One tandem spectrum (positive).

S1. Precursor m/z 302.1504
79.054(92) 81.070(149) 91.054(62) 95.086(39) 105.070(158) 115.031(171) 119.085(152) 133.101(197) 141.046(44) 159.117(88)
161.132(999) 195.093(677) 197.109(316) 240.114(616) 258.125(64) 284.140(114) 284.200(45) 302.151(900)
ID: C15H25ClNO3+; most likely C15H24ClNO3 as [M+H]+. No structure assigned. Elutes at 244 s.

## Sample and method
Sample origin: Homo sapiens
Mass spectrometer: Q Exactive
Method: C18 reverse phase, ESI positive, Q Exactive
Extract: methanol-water (1:1)
Clinical group: no disease reported
Material: tooth powder
Project: phase2 1000 teeth
Accession: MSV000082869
